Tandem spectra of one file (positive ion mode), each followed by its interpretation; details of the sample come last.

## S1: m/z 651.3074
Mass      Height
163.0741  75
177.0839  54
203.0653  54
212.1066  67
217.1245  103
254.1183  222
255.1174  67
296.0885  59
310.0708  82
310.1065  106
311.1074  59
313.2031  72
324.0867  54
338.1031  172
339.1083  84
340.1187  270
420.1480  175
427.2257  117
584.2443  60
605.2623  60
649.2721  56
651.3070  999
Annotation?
Precursor loses C2H6O to 605.2623. Eluted at 594 s.

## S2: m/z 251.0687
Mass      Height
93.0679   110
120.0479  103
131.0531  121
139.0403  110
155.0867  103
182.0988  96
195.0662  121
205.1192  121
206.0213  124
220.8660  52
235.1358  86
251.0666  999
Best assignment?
Best ion formula, uncertain: C14H12NaO3+. Another ion of the same compound would help confirm this. Eluted at 605 s.

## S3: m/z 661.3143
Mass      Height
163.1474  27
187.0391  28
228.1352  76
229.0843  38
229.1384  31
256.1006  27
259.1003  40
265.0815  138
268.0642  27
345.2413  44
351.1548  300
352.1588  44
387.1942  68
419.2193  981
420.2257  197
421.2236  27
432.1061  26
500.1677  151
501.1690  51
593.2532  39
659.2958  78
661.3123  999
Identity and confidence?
Best ion formula, uncertain: C40H46NaO7+. Confidence 0.53. Eluted at 591 s.
Peak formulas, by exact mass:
661.3123 C40H46NaO7+ (precursor)
420.2257 C25H33NaO4+•
351.1548 C20H24NaO4+

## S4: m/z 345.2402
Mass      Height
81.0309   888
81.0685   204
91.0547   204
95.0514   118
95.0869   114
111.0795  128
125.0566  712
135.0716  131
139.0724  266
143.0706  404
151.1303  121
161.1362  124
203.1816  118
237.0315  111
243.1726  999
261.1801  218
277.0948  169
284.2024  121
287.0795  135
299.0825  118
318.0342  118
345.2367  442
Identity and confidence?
Best ion formula, uncertain: C20H34NaO3+. Confidence 0.84. Eluted at 604 s.
Peak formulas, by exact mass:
345.2367 C20H34NaO3+ (precursor)
243.1726 C15H24NaO+
143.0706 C7H11O3+
139.0724 C6H12NaO2+
125.0566 C5H10NaO2+
111.0795 C7H11O+
91.0547 C7H7+
81.0309 C3H6NaO+

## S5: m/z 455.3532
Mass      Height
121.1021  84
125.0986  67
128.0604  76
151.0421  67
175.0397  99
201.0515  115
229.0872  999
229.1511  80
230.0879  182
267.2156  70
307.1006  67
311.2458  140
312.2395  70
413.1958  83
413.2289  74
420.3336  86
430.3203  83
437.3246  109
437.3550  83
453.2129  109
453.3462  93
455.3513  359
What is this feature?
Composition C30H47O3+; not identified further. A better scan would help confirm this. Eluted at 593 s.

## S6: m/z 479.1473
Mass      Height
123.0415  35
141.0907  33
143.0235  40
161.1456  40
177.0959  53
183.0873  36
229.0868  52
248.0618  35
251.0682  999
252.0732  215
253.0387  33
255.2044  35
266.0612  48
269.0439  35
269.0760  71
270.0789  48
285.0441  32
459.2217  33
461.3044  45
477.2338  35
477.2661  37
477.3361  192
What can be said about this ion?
Composition C28H24NaO6+; not identified further. A better scan would help confirm this. Confidence 0.96. Eluted at 602 s.
Peak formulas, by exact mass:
251.0682 C14H12NaO3+
229.0868 C14H13O3+

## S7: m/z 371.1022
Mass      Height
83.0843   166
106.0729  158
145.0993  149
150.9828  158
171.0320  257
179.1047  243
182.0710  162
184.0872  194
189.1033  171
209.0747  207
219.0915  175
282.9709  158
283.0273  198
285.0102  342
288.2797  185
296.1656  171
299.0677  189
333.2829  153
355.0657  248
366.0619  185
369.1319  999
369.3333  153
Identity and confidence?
Reads as siloxane background ion. A better scan would help confirm this. Confidence 0.93. Eluted at 606 s.

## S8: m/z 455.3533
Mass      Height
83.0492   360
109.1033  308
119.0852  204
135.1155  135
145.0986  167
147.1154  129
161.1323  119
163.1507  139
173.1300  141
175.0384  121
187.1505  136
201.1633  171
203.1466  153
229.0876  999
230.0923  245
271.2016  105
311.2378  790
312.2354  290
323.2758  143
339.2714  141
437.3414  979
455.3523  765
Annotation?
Composition C30H47O3+; not identified further. A better scan would help confirm this. Eluted at 591 s.

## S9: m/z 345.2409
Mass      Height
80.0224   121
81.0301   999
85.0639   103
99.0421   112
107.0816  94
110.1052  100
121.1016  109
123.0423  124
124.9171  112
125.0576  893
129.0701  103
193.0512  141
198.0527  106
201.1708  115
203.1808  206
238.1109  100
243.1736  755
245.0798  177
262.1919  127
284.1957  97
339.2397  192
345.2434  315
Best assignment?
Best ion formula, uncertain: C20H34NaO3+. A better scan would help confirm this. Confidence 0.82. Eluted at 605 s.
Peak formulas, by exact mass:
345.2434 C20H34NaO3+ (precursor)
262.1919 C17H26O2+•
243.1736 C17H23O+
129.0701 C10H9+
125.0576 C5H10NaO2+
123.0423 C5H8NaO2+
121.1016 C9H13+
99.0421 C3H8NaO2+
85.0639 C5H9O+
81.0301 C3H6NaO+

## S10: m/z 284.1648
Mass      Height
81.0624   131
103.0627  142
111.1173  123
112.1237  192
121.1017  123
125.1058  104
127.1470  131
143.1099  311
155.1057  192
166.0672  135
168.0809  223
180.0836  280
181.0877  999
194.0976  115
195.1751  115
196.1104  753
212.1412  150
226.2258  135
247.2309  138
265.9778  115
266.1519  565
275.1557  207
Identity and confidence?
Ion C18H22NO2+, likely [M+H]+ of C18H21NO2; structure open. Eluted at 603 s.

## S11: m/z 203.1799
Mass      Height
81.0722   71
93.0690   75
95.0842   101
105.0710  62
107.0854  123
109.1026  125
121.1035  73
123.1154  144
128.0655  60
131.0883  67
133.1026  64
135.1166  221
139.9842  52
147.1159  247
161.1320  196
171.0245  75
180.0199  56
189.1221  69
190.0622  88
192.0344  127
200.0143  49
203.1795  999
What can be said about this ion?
Composition C15H23+; not identified further. Eluted at 596 s.

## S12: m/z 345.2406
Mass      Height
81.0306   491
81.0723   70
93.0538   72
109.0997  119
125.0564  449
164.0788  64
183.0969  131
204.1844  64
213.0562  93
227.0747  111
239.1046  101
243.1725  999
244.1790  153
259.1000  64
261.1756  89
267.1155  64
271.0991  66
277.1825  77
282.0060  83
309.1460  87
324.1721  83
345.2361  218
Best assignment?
Best ion formula, uncertain: C20H34NaO3+. Confidence 0.63. Eluted at 602 s.
Peak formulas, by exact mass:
345.2361 C20H34NaO3+ (precursor)
243.1725 C15H24NaO+
125.0564 C5H10NaO2+
93.0538 C3H9O3+
81.0306 C3H6NaO+

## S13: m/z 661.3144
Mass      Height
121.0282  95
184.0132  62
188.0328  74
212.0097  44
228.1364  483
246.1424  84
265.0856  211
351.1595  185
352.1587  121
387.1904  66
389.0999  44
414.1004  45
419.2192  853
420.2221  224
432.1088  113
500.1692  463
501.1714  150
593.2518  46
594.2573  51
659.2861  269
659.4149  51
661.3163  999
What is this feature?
Best ion formula, uncertain: C40H46NaO7+. Confidence 0.53. Eluted at 592 s.
Peak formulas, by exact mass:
661.3163 C40H46NaO7+ (precursor)
351.1595 C22H23O4+
265.0856 C17H13O3+
121.0282 C7H5O2+

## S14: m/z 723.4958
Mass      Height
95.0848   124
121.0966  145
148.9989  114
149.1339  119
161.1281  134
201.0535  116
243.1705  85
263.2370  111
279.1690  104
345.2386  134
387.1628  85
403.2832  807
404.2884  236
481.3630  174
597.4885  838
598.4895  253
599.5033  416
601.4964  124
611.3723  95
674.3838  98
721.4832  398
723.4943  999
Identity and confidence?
Ion C41H72O8P+, likely [M+H]+ of C41H71O8P; structure open. Class: Glycerophospholipids. Confidence 0.75. Eluted at 601 s.
Peak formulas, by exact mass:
723.4943 C41H72O8P+ (precursor)
611.3723 C33H56O8P+
599.5033 C39H67O4+
597.4885 C39H65O4+
481.3630 C25H54O6P+
403.2832 C25H39O4+
263.2370 C18H31O+
201.0535 C12H9O3+
148.9989 C4H6O4P+
95.0848 C7H11+
Chance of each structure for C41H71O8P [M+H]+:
CCC=CCC=CCC=CCC=CCCCCCCCCC(=O)OC(COC(=O)CCCCCCCC=CCCCC)COP(=O)(O)OCC, p=10%
CCC=CCC=CCC=CCCCCCC(=O)OC(COC(=O)CCCCCCCCCC=CCC=CCCCCC)COP(=O)(O)OCC, p=9%
CCC=CCC=CCC=CCCCCCCCCCC(=O)OC(COC(=O)CCCCCCCC=CCC=CCCC)COP(=O)(O)OCC, p=8%
CCC=CCC=CCC=CCC=CCCCCCCC(=O)OC(COC(=O)CCCCCCCC=CCCCCCC)COP(=O)(O)OCC, p=8%
CCC=CCC=CCC=CCCCCCCCC(=O)OC(COC(=O)CCCCCCCC=CCC=CCCCCC)COP(=O)(O)OCC, p=8%
none of these, p=57%

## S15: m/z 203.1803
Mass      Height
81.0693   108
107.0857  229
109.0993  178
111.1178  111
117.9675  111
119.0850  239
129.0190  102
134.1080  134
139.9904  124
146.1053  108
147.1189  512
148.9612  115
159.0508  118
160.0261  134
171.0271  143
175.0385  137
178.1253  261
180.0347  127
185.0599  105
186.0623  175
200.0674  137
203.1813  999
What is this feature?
By mass alone: 119.0850 C9H11+, 107.0857 C8H11+, 81.0693 C6H9+. Eluted at 602 s.

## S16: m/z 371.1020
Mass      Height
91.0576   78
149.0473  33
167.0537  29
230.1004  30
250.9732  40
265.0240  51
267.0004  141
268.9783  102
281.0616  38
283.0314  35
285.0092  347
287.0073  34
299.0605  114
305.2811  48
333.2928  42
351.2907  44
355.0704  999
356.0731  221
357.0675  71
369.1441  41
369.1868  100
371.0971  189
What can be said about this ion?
Reads as siloxane background ion. Confidence 0.95. Eluted at 605 s.

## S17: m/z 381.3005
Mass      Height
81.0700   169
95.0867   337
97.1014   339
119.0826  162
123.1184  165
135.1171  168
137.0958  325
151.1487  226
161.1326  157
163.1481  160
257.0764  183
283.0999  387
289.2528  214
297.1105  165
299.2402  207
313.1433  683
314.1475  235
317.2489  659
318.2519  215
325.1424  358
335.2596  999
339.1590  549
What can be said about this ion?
By mass alone: 163.1481 C12H19+, 161.1326 C12H17+, 151.1487 C11H19+, 135.1171 C10H15+, 97.1014 C7H13+, 81.0700 C6H9+. Eluted at 599 s.

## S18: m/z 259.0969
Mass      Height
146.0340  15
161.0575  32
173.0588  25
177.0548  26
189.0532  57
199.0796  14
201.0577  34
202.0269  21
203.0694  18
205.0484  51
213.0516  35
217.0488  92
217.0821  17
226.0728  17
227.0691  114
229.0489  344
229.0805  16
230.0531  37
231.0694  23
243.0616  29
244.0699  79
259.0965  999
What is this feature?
Likely Xanthoxyletin, COc1c2c(cc3oc(=O)ccc13)OC(C)(C)C=C2 or a close isomer (C15H14O4, [M+H]+). A better scan would help confirm this. Confidence 0.72. Eluted at 599 s.
Peak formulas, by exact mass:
259.0965 C15H15O4+ (precursor)
229.0489 C13H9O4+
227.0691 C14H11O3+
217.0488 C12H9O4+
205.0484 C11H9O4+
203.0694 C12H11O3+
177.0548 C10H9O3+
173.0588 C11H9O2+
Chance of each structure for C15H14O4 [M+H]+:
Xanthoxyletin, COc1c2c(cc3oc(=O)ccc13)OC(C)(C)C=C2, p=23%
4-methoxy-8,8-dimethylpyrano[2,3-f]chromen-2-one, COc1cc(=O)oc2c3c(ccc12)OC(C)(C)C=C3, p=13%
5-Methoxyseselin, COc1cc2c(c3oc(=O)ccc13)C=CC(C)(C)O2, p=9%
Alloxanthoxyletin, COc1cc2oc(=O)ccc2c2c1C=CC(C)(C)O2, p=9%
5-methoxy-2,2-dimethylpyrano[3,2-h]chromen-9-one, COc1cc2ccc(=O)oc2c2c1C=CC(C)(C)O2, p=7%
none of these, p=39%

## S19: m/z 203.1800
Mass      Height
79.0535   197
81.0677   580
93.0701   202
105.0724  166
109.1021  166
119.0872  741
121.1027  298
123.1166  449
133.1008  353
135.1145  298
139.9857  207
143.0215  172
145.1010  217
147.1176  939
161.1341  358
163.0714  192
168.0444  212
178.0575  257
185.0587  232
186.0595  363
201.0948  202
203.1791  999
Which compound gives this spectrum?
Composition C15H23+; not identified further. Some main peaks are unassigned, so the spectrum may be mixed. Eluted at 604 s.

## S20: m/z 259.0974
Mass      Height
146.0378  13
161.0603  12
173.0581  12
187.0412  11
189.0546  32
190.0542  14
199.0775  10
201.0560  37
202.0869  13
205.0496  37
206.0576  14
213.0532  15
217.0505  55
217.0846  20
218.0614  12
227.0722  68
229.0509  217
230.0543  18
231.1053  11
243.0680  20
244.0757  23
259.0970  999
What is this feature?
Composition C15H15O4+; not identified further. A better scan would help confirm this. Eluted at 591 s.

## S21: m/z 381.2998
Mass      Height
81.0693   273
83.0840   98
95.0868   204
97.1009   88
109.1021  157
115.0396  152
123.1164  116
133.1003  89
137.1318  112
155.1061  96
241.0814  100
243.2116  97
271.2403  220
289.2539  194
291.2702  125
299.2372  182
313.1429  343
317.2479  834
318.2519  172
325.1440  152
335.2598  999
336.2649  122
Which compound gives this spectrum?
Ion C23H41O4+, likely [M+H]+ of C23H40O4; structure open. Eluted at 599 s.

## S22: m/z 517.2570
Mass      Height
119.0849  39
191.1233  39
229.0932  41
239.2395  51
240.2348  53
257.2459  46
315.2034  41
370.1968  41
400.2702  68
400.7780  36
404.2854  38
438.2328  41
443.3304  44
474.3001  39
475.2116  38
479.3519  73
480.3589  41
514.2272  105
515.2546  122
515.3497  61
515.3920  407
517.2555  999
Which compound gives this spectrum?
Best ion formula, uncertain: C30H38NaO6+. Another ion of the same compound would help confirm this. Eluted at 596 s.

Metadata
Sample origin: Citrus sinensis
Mass spectrometer: maXis 4G
Preparation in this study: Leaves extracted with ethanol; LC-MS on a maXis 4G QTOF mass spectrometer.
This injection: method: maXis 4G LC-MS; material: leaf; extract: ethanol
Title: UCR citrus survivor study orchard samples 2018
